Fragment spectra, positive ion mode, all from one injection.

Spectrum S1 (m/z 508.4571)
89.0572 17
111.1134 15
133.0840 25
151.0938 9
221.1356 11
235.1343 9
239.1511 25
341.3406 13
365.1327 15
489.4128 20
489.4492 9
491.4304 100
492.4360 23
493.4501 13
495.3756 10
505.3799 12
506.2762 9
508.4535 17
Tentative composition C28H62NO6+. Eluted at 8.7 min.

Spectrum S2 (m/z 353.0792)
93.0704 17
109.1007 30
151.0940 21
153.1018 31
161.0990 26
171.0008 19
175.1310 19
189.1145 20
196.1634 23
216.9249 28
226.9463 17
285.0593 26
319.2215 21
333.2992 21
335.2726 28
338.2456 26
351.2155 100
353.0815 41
Fragments with one fitting formula: 153.1018 C8H13N2O+, 109.1007 C8H13+, 93.0704 C7H9+. No confident formula. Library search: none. Eluted at 9.6 min.

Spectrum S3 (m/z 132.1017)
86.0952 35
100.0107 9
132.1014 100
Likely formula C6H13NO2 ([M+H]+, ion C6H14NO2+). Class: Carboxylic acids and derivatives. A better scan would help confirm this. Eluted at 8.4 min.
Ranked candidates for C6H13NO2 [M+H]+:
- Leucine, CC(C)CC(N)C(=O)O 0.41
- Isoleucine, CCC(C)C(N)C(=O)O 0.08
- not listed 0.51
Peak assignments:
- 132.1014 precursor
- 86.0952 C5H12N+

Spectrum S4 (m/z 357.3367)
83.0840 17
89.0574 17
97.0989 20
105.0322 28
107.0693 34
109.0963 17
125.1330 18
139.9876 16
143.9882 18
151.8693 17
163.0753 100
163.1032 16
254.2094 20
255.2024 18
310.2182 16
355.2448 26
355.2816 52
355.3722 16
Tentative composition C22H45O3+. Much of the strong signal is not assigned to this ion. Eluted at 8.3 min.

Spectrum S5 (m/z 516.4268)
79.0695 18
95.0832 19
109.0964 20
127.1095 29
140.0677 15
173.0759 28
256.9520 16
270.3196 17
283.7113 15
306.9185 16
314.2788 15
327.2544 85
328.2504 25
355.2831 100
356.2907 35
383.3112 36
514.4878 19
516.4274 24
Tentative composition C29H58NO6+. Eluted at 9.4 min.

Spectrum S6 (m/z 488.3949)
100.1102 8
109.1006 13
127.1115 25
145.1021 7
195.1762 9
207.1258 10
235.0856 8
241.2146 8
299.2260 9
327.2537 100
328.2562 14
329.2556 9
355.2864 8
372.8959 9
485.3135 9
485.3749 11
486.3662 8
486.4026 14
Tentative composition C27H54NO6+. Eluted at 9.0 min.
Peak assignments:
- 327.2537 C19H35O4+
- 241.2146 C15H29O2+
- 127.1115 C8H15O+
- 109.1006 C8H13+

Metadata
Source: Homo sapiens
Mass spectrometer: maXis
Preparation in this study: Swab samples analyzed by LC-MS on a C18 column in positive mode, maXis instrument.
Sample: material: skin swab, eye; method: C18 column, positive mode, maXis
Data set: Surferbiome London
